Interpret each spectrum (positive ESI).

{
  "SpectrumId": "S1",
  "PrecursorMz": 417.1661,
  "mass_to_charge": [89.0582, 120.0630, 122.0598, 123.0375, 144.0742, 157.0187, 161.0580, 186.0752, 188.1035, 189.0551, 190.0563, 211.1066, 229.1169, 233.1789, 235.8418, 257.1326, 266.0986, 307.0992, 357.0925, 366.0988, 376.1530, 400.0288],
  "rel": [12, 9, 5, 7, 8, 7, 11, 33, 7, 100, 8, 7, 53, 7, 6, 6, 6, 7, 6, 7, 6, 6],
  "annotation": ["", "", "C7H8NO+", "", "", "", "", "C8H12NO4+", "", "C11H9O3+", "", "C10H15N2O3+", "C10H17N2O4+", "", "", "C20H17+", "", "", "", "", "", ""]
}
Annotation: Best ion formula, uncertain: C21H25N2O7+. Retention 187 s.

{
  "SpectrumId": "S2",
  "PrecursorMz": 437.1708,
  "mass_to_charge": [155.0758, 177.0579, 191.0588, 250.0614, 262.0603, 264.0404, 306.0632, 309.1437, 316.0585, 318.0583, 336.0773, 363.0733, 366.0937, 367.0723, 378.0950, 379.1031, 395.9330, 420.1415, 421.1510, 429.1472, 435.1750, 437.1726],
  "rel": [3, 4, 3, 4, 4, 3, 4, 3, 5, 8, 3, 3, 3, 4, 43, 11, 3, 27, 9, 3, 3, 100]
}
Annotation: Precursor loses NH3 to 420.1415, C3H9N to 378.0950. Tentative formulas, best first: C24H25N2O6+ (score 0.75, explains 56%); C16H29N4O8S+ (score 0.25, explains 71%). Under C24H25N2O6+: fragments: 420.1415 C24H22NO6+, 378.0950 C21H16NO6+. Retention 190 s.

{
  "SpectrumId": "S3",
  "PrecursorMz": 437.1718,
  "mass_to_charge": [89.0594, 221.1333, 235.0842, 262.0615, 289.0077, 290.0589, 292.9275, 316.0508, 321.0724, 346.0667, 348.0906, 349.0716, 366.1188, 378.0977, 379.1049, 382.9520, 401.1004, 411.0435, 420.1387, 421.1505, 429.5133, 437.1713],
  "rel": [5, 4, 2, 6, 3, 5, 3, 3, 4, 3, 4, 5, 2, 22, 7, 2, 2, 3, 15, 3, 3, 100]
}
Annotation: Best ion formula, uncertain: C24H25N2O6+. This scan alone may not settle the call. Retention 191 s.

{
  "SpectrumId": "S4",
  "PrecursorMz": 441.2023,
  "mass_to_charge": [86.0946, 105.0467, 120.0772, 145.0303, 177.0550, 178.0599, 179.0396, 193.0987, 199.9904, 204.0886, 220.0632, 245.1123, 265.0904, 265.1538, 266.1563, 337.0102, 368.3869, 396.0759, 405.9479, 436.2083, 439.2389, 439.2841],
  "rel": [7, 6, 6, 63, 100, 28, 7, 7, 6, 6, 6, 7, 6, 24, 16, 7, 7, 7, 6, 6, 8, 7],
  "annotation": ["", "", "", "", "C10H9O3+", "", "", "", "", "", "", "C10H17N2O5+", "", "C14H21N2O3+", "", "", "", "", "", "", "", ""]
}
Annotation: [M+H]+ of C24H28N2O6; probably Diferuloyl putrescine, COc1cc(C=CC(=O)NCCCCNC(=O)C=Cc2ccc(O)c(OC)c2)ccc1O or a near isomer. Likely class: Cinnamic acids and derivatives. Retention 193 s.
Ranked candidates for C24H28N2O6 [M+H]+: Diferuloyl putrescine, COc1cc(C=CC(=O)NCCCCNC(=O)C=Cc2ccc(O)c(OC)c2)ccc1O, p=0.45; COc1ccc(C=CC(=O)NCCCCNC(=O)C=Cc2ccc(OC)c(O)c2)cc1O, p=0.10; other, p=0.45

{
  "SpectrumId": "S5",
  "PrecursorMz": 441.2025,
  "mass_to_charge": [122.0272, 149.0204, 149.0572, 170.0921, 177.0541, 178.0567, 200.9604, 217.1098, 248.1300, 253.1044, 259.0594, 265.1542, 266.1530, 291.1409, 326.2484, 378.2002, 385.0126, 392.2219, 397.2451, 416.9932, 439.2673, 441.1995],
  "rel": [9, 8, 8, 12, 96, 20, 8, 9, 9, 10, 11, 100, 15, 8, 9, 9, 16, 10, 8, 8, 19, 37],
  "annotation": ["", "", "", "", "C10H9O3+", "", "", "", "", "", "C14H11O5+", "C14H21N2O3+", "C18H20NO+", "", "", "", "", "", "", "", "", "C24H29N2O6+ (precursor)"]
}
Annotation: [M+H]+ of C24H28N2O6; probably Diferuloyl putrescine, COc1cc(C=CC(=O)NCCCCNC(=O)C=Cc2ccc(O)c(OC)c2)ccc1O or a near isomer. Likely class: Cinnamic acids and derivatives. Retention 194 s.
Ranked candidates for C24H28N2O6 [M+H]+: Diferuloyl putrescine, COc1cc(C=CC(=O)NCCCCNC(=O)C=Cc2ccc(O)c(OC)c2)ccc1O, p=0.45; COc1ccc(C=CC(=O)NCCCCNC(=O)C=Cc2ccc(OC)c(O)c2)cc1O, p=0.08; other, p=0.47

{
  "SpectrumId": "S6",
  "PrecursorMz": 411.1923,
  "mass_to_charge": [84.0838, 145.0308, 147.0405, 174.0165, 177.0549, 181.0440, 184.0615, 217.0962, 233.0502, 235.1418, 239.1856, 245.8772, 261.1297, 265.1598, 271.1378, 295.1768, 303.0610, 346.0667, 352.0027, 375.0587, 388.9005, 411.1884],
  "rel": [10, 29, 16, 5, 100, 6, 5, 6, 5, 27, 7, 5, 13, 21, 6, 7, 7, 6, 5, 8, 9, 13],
  "annotation": ["", "", "C4H7N2O4+", "", "C10H9O3+", "", "", "C12H13N2O2+", "", "", "", "", "", "", "", "", "", "", "", "", "", "C23H27N2O5+ (precursor)"]
}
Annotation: Ion C23H27N2O5+, likely [M+H]+ of C23H26N2O5; structure open. Likely class: Cinnamic acids and derivatives. Retention 198 s.
Ranked candidates for C23H26N2O5 [M+H]+: COc1cc(C=CC(=O)NCCCCNC(=O)C=Cc2ccc(O)cc2)ccc1O, p=0.39; Coumaroyl feruloylputrescine, COc1cc(C=CC(=O)N(CCCCN)C(=O)C=Cc2ccc(O)cc2)ccc1O, p=0.04; other, p=0.57

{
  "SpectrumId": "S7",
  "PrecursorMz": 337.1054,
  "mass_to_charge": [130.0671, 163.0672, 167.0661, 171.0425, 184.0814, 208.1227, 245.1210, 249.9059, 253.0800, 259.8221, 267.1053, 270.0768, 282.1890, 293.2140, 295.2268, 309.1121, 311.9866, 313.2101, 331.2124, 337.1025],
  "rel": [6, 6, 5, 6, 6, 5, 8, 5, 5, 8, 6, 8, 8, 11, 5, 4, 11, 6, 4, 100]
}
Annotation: Best ion formula, uncertain: C18H18NaO5+. This ion alone may not settle the call. Retention 201 s.

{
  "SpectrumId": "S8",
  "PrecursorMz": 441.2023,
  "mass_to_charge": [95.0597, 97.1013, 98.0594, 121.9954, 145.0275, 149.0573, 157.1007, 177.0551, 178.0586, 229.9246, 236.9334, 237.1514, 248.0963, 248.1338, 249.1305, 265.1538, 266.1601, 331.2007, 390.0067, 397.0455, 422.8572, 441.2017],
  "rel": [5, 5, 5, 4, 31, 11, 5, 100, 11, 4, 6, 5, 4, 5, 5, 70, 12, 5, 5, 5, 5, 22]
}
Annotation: Composition C24H29N2O6+; not identified further. Retention 203 s.

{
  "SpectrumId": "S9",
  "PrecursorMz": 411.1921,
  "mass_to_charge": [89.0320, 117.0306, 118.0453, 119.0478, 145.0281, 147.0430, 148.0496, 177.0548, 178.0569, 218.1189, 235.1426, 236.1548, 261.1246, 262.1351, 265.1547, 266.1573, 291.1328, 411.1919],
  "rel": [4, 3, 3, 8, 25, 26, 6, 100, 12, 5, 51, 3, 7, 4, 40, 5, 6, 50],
  "annotation": ["", "", "", "C8H7O+ (piece *C=Cc1ccc(O)cc1)", "C9H5O2+", "C9H7O2+ coumaroyl acylium", "", "C10H9O3+ feruloyl acylium", "", "", "C13H19N2O2+ (piece *NCCCCNC(=O)C=Cc1ccc(O)cc1)", "", "", "", "C14H21N2O3+", "", "C15H19N2O4+ (piece *C(=O)NCCCCNC(=O)C=Cc1ccc(O)c(OC)c1)", "C23H27N2O5+ (precursor)"]
}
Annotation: Likely COc1cc(C=CC(=O)NCCCCNC(=O)C=Cc2ccc(O)cc2)ccc1O (C23H26N2O5, [M+H]+). Likely class: Cinnamic acids and derivatives. Retention 204 s.
Ranked candidates for C23H26N2O5 [M+H]+: COc1cc(C=CC(=O)NCCCCNC(=O)C=Cc2ccc(O)cc2)ccc1O, p=0.70; Coumaroyl feruloylputrescine, COc1cc(C=CC(=O)N(CCCCN)C(=O)C=Cc2ccc(O)cc2)ccc1O, p=0.04; other, p=0.26

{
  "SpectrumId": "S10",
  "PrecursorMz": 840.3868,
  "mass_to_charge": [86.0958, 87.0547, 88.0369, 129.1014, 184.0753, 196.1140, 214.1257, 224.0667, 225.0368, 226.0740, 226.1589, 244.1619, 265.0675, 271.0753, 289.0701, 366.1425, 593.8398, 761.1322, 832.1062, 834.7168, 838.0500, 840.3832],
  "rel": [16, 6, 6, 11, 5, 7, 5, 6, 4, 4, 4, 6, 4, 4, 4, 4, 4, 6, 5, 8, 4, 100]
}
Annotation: Small ions: 87.0547 C3H7N2O+, 86.0958 C5H12N+. Retention 212 s.

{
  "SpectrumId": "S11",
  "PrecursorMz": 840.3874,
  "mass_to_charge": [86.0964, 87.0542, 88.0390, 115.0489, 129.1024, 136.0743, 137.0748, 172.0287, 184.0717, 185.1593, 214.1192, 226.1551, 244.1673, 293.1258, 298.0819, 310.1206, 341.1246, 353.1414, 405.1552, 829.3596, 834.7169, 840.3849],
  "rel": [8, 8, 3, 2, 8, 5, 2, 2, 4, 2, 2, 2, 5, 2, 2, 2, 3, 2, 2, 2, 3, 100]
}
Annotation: Small ions: 129.1024 C6H13N2O+, 88.0390 C3H6NO2+, 86.0964 C5H12N+. Retention 213 s.

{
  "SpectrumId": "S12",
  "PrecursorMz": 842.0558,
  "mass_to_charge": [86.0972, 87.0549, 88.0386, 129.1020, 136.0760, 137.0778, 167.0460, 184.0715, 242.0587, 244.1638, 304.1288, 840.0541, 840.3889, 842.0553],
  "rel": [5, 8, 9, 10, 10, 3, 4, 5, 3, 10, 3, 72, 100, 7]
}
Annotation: Small ions: 129.1020 C6H13N2O+, 88.0386 C3H6NO2+, 87.0549 C3H7N2O+. Retention 213 s.

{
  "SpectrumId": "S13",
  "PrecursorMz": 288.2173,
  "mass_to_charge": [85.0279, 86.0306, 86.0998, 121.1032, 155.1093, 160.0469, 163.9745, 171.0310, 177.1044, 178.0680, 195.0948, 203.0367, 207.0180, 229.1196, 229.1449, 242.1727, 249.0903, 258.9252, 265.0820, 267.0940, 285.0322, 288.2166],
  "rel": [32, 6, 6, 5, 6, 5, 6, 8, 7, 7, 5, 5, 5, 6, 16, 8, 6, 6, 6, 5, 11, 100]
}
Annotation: Composition C15H30NO4+; not identified further. Retention 214 s.

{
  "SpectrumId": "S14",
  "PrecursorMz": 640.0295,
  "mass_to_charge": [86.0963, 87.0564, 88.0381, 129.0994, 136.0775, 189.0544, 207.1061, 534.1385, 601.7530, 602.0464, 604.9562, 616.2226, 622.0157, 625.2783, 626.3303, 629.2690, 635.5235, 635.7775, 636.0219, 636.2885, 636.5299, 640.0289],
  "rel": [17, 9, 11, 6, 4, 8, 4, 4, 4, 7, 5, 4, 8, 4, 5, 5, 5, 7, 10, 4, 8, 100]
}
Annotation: Precursor loses H2O to 622.0157. Small ions: 86.0963 C5H12N+. Often a marker: 86.0963 (leucine or isoleucine immonium); isomers are possible. Retention 219 s.

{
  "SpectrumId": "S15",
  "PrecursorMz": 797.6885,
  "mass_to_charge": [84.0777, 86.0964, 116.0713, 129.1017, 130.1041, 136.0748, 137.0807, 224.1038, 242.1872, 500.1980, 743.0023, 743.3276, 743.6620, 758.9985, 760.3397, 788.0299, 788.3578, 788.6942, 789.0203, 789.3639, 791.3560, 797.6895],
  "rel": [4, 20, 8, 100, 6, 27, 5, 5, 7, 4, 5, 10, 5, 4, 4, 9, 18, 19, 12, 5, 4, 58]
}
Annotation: Small ions: 129.1017 C6H13N2O+, 86.0964 C5H12N+. Often a marker: 86.0964 (leucine or isoleucine immonium); isomers are possible. Retention 220 s.

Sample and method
Organism or sample type: Homo sapiens
MS platform: impact
Time: day 6
Material: feces
Clinical group: healthy
Extract: ethanol-water (9:1)
Method: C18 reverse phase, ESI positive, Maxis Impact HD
Title: Malawi Legume Study
Tags: Stool, metabolomics
